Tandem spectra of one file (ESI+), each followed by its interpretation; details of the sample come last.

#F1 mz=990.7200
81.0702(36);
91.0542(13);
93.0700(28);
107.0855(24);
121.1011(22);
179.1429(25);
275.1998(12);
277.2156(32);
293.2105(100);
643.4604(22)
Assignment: Fragments with one fitting formula: 121.1011 C9H13+, 107.0855 C8H11+, 93.0700 C7H9+, 91.0542 C7H7+, 81.0702 C6H9+. Elutes at 6.0 min.

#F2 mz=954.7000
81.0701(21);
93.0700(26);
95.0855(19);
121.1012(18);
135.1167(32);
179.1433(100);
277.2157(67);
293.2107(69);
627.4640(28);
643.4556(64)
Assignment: Fragments with one fitting formula: 135.1167 C10H15+, 121.1012 C9H13+, 95.0855 C7H11+, 93.0700 C7H9+, 81.0701 C6H9+. Elutes at 6.6 min.

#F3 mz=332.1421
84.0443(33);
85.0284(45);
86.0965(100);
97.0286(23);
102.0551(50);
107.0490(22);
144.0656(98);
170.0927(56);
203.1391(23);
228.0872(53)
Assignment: Fragments with one fitting formula: 170.0927 C7H12N3O2+, 144.0656 C6H10NO3+, 107.0490 C7H7O+, 102.0551 C4H8NO2+, 97.0286 C5H5O2+, 86.0965 C5H12N+, 85.0284 C4H5O2+, 84.0443 C4H6NO+. Possible markers: 86.0965 (leucine or isoleucine immonium), 84.0443 (glutamate or glutamine fragment). Elutes at 0.8 min.

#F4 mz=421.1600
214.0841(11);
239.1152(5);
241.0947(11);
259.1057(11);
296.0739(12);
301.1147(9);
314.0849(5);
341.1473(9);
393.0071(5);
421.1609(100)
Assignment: Formula candidates: C18H26N2NaO8+ 0.14. Elutes at 1.2 min.

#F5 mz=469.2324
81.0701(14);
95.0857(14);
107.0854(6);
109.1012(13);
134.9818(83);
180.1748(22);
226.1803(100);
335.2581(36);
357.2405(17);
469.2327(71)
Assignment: Ion C22H39NaO7P+, likely [M+Na]+ of C22H39O7P; structure open. This scan alone may not settle the call. Estimated probability 0.89. Elutes at 5.0 min.
Peak formulas, by exact mass: 81.0701 = C6H9+; 95.0857 = C7H11+; 107.0854 = C8H11+; 109.1012 = C8H13+; 134.9818 = CH5NaO4P+; 335.2581 = C21H35O3+; 469.2327 = C22H39NaO7P+ precursor

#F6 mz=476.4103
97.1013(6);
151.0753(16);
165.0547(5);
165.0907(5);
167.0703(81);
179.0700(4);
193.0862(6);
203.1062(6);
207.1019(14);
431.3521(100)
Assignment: Formula candidates: C30H54NO3+ 0.89. If right, neutral C30H53NO3, [M+H]+. Assuming C30H54NO3+: fragments: 431.3521 C28H47O3+, 207.1019 C12H15O3+, 203.1062 C13H15O2+, 193.0862 C11H13O3+, 179.0700 C10H11O3+, 167.0703 C9H11O3+, 165.0907 C10H13O2+, 165.0547 C9H9O3+, 151.0753 C9H11O2+, 97.1013 C7H13+. Precursor loses C2H7N to 431.3521. Elutes at 6.7 min.

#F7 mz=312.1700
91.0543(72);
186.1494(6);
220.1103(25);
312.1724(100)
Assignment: Formula candidates: C14H28NNaO3P+ 0.09. Fragments with one fitting formula: 91.0543 C7H7+. Possible markers: 91.0543 (benzyl or tropylium). Elutes at 2.9 min.

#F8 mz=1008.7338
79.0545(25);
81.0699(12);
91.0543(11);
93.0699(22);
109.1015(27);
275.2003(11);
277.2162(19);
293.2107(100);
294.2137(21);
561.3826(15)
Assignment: Fragments with one fitting formula: 109.1015 C8H13+, 93.0699 C7H9+, 91.0543 C7H7+, 81.0699 C6H9+, 79.0545 C6H7+. Elutes at 5.8 min.

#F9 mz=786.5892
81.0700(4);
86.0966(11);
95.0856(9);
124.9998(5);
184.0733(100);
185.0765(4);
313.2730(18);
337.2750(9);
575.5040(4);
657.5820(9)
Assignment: Fragments with one fitting formula: 95.0856 C7H11+, 86.0966 C5H12N+. Elutes at 6.9 min.

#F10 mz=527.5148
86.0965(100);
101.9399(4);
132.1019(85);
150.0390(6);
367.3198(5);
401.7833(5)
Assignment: Formula candidates: C32H67N2O3+ 0.58. If right, neutral C32H66N2O3, [M+H]+. Assuming C32H67N2O3+: fragment formulas: 132.1019 C6H14NO2+, 86.0965 C5H12N+. Elutes at 7.1 min.

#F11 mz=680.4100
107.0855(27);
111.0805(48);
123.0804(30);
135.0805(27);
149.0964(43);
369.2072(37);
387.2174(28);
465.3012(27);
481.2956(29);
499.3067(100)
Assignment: Fragments with one fitting formula: 149.0964 C10H13O+, 135.0805 C9H11O+, 123.0804 C8H11O+, 111.0805 C7H11O+, 107.0855 C8H11+. Elutes at 3.0 min.

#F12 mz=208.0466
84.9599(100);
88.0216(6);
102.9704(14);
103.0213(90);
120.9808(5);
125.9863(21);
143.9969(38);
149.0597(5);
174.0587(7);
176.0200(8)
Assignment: Ion formula probably C7H14NO2S2+. This spectrum alone may not be enough to confirm it. Some main peaks are unassigned, so the spectrum may be mixed. Elutes at 3.3 min.

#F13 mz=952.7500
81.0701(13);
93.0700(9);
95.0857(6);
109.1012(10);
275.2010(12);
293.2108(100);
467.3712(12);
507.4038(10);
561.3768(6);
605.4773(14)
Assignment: Fragments with one fitting formula: 109.1012 C8H13+, 95.0857 C7H11+, 93.0700 C7H9+, 81.0701 C6H9+. Elutes at 6.8 min.

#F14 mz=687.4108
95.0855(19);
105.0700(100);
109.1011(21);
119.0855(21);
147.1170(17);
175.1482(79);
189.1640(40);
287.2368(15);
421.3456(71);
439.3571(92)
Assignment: Ion formula probably C39H59O10+. Estimated probability 0.80. Elutes at 4.9 min.
Peak formulas, by exact mass: 95.0855 = C7H11+; 105.0700 = C8H9+; 109.1011 = C8H13+; 119.0855 = C9H11+; 147.1170 = C11H15+; 175.1482 = C13H19+; 189.1640 = C14H21+; 287.2368 = C20H31O+; 421.3456 = C30H45O+; 439.3571 = C30H47O2+

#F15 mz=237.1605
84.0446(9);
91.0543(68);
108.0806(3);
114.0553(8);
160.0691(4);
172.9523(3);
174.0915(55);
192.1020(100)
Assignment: Formula candidates: C13H21N2O2+ 0.80. If right, neutral C13H20N2O2, [M+H]+. Assuming C13H21N2O2+: main product ions: 192.1020 C11H14NO2+, 174.0915 C11H12NO+, 114.0553 C5H8NO2+, 91.0543 C7H7+, 84.0446 C4H6NO+. Precursor loses C2H7N to 192.1020. Elutes at 2.2 min.

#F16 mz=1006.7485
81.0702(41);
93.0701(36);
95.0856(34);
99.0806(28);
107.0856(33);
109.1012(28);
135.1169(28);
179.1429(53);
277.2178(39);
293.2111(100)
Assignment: Fragments with one fitting formula: 135.1169 C10H15+, 109.1012 C8H13+, 107.0856 C8H11+, 99.0806 C6H11O+, 95.0856 C7H11+, 93.0701 C7H9+, 81.0702 C6H9+. Elutes at 6.1 min.

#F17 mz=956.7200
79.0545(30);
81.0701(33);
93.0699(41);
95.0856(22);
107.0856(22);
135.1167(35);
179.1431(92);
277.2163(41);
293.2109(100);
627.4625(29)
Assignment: Fragments with one fitting formula: 135.1167 C10H15+, 107.0856 C8H11+, 95.0856 C7H11+, 93.0699 C7H9+, 81.0701 C6H9+, 79.0545 C6H7+. Elutes at 6.5 min.

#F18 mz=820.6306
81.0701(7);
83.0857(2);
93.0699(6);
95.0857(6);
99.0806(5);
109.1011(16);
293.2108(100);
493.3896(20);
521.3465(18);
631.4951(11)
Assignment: Fragments with one fitting formula: 109.1011 C8H13+, 99.0806 C6H11O+, 95.0857 C7H11+, 93.0699 C7H9+, 81.0701 C6H9+. Elutes at 6.8 min.

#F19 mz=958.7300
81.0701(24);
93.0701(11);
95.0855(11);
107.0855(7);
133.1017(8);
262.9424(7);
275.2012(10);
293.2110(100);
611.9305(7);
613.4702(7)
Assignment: Fragments with one fitting formula: 133.1017 C10H13+, 107.0855 C8H11+, 95.0855 C7H11+, 93.0701 C7H9+, 81.0701 C6H9+. Elutes at 7.2 min.

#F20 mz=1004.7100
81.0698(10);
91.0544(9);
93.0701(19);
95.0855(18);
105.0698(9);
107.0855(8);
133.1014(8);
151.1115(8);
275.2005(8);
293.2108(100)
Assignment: Fragments with one fitting formula: 133.1014 C10H13+, 107.0855 C8H11+, 105.0698 C8H9+, 95.0855 C7H11+, 93.0701 C7H9+, 91.0544 C7H7+, 81.0698 C6H9+. Elutes at 6.0 min.

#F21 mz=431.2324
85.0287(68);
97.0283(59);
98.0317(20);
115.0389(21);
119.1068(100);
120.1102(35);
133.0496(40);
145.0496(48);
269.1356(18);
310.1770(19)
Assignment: Ion C17H36NO11+, likely [M+NH4]+ of C17H32O11; structure open. What was isolated is the M+1 isotope of that ion. Estimated probability 0.91. Elutes at 2.0 min.

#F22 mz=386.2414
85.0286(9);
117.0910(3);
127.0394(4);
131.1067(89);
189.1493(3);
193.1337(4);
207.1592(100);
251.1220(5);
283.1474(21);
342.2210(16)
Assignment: Fragments with one fitting formula: 131.1067 C7H15O2+, 85.0286 C4H5O2+. Elutes at 2.1 min.

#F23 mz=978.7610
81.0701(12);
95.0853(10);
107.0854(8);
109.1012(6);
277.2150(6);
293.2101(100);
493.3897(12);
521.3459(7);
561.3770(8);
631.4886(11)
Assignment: Fragments with one fitting formula: 109.1012 C8H13+, 107.0854 C8H11+, 95.0853 C7H11+, 81.0701 C6H9+. Elutes at 6.8 min.

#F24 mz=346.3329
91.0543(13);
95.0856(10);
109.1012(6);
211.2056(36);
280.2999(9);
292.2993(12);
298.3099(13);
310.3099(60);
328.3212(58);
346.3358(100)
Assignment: Formula candidates: C20H44NO3+ 0.85. If right, neutral C20H43NO3, [M+H]+. Assuming C20H44NO3+: assigned ions: 328.3212 C20H42NO2+, 310.3099 C20H40NO+, 298.3099 C19H40NO+, 292.2993 C20H38N+, 280.2999 C19H38N+, 109.1012 C8H13+, 95.0856 C7H11+, 91.0543 C7H7+. Precursor loses H2O to 328.3212. Elutes at 5.3 min.

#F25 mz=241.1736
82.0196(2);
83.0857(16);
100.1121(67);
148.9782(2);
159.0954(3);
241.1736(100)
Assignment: [M+H]+ of C13H24N2S, probably N,N'-Dicyclohexylthiourea, S=C(NC1CCCCC1)NC1CCCCC1. Class: Thioureas. Estimated probability 0.89. Elutes at 4.9 min.
Ranked candidates for C13H24N2S [M+H]+: N,N'-Dicyclohexylthiourea, S=C(NC1CCCCC1)NC1CCCCC1 (89%); something else (11%)
Peak formulas, by exact mass: 83.0857 = C6H11+ from *C1CCCCC1; 100.1121 = C6H14N+ from *NC1CCCCC1; 159.0954 = C7H15N2S+ from *NC(=S)NC1CCCCC1; 241.1736 = C13H25N2S+ precursor

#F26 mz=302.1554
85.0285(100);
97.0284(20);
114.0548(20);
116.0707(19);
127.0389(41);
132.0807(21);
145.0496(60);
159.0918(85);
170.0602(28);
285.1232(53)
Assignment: Fragments with one fitting formula: 132.0807 C9H10N+, 97.0284 C5H5O2+, 85.0285 C4H5O2+. Elutes at 2.2 min.

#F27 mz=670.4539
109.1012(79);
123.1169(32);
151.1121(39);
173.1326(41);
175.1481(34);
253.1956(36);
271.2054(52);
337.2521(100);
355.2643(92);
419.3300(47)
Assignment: Ion C36H64NO10+, likely [M+NH4]+ of C36H60O10; structure open. This scan alone may not settle the call. Estimated probability 0.81. Elutes at 2.9 min.
Peak formulas, by exact mass: 109.1012 = C8H13+; 123.1169 = C9H15+; 151.1121 = C10H15O+; 173.1326 = C13H17+; 175.1481 = C13H19+; 253.1956 = C19H25+; 271.2054 = C19H27O+; 337.2521 = C24H33O+; 355.2643 = C24H35O2+

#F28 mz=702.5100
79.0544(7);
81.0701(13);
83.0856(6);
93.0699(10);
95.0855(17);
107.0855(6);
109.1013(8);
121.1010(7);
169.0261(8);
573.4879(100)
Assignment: Tentatively CCC=CCC=CCC=CCCCCCCCC(=O)OC(COC(=O)CCCCCCCCCCCCCCC)COP(=O)(O)OC or a related isomer (C38H69O8P, [M+NH4]+). Class: Glycerophospholipids. Estimated probability 0.62. Elutes at 7.7 min.
Ranked candidates for C38H69O8P [M+NH4]+: CCC=CCC=CCC=CCCCCCCCC(=O)OC(COC(=O)CCCCCCCCCCCCCCC)COP(=O)(O)OC (62%); CCC=CCC=CCC=CCCCCCCCC(=O)OCC(COP(=O)(O)OC)OC(=O)CCCCCCCCCCCCCCC (in silico) (4%); something else (34%)
Peak formulas, by exact mass: 79.0544 = C6H7+; 81.0701 = C6H9+; 83.0856 = C6H11+; 93.0699 = C7H9+; 95.0855 = C7H11+; 107.0855 = C8H11+; 109.1013 = C8H13+; 121.1010 = C9H13+; 169.0261 = C4H10O5P+; 573.4879 = C37H65O4+

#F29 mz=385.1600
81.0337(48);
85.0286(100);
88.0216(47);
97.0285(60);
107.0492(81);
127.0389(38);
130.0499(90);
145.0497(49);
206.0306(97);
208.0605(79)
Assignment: Fragments with one fitting formula: 145.0497 C6H9O4+, 130.0499 C5H8NO3+, 127.0389 C6H7O3+, 107.0492 C7H7O+, 97.0285 C5H5O2+, 85.0286 C4H5O2+, 81.0337 C5H5O+. Elutes at 0.6 min.

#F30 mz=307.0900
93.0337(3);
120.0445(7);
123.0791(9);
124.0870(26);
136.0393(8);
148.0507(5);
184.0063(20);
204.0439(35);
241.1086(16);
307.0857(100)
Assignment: Fragments with one fitting formula: 124.0870 C6H10N3+, 93.0337 C6H5O+. Elutes at 2.0 min.

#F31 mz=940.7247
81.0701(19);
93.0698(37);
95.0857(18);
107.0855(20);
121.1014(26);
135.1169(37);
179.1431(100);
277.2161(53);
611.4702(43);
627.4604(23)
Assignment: Fragments with one fitting formula: 135.1169 C10H15+, 121.1014 C9H13+, 107.0855 C8H11+, 95.0857 C7H11+, 93.0698 C7H9+, 81.0701 C6H9+. Elutes at 6.9 min.

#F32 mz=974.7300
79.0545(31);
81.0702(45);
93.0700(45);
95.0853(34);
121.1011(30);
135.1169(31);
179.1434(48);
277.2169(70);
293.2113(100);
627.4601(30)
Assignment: Fragments with one fitting formula: 135.1169 C10H15+, 121.1011 C9H13+, 95.0853 C7H11+, 93.0700 C7H9+, 81.0702 C6H9+, 79.0545 C6H7+. Elutes at 6.2 min.

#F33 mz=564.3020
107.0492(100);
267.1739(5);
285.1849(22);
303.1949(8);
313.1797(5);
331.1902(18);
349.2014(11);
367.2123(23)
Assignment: Ion formula probably C26H46NO12+. Estimated probability 0.74. Elutes at 2.2 min.
Ranked candidates for C26H42O12 [M+NH4]+: Canavalioside, CC1(C(=O)O)CCCC2(C)C1C(O)C(O)C13CC(O)(CCC21)C(O)(COC1OC(CO)C(O)C(O)C1O)C3 (13%); CC1(C(=O)O)CCCC2(C)C1C(O)C(O)C13CC(C(O)OC4OC(CO)C(O)C(O)C4O)C(O)(CCC21)C3 (12%); something else (75%)
Peak formulas, by exact mass: 107.0492 = C7H7O+; 267.1739 = C19H23O+; 285.1849 = C19H25O2+; 303.1949 = C19H27O3+; 367.2123 = C20H31O6+

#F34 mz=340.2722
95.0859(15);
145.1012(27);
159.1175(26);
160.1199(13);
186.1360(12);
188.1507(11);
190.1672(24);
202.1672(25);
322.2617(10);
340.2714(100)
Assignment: Precursor loses H2O to 322.2617. Fragments with one fitting formula: 159.1175 C12H15+, 145.1012 C11H13+, 95.0859 C7H11+. Elutes at 4.2 min.

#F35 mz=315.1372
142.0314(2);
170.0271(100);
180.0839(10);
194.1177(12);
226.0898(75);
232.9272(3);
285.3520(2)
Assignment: Formula candidates: C14H23N2O4S+ 0.60. If right, neutral C14H22N2O4S, [M+H]+. Assuming C14H23N2O4S+: peaks explained: 226.0898 C11H16NO2S+, 194.1177 C11H16NO2+, 180.0839 C10H14NS+, 170.0271 C7H8NO2S+. Elutes at 2.8 min.

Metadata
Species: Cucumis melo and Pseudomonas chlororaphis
MS platform: Q Exactive
Study design: Melon (Cucumis melo) seeds were inoculated with Bacillus and Pseudomonas strains and the roots sampled after 5 days to study promotion of seed germination. Wild-type, biosynthetic and biofilm mutant strains and a triple mutant were compared with uninoculated controls along root positions.
Preparation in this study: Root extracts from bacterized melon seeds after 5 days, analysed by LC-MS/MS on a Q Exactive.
Sample: time: 5 days; material: seed root; setting: root position: inicio; treatment: Pseudomonas chlororaphis 1606
Study: Bacterized roots 3
Keywords: bacterial interactions
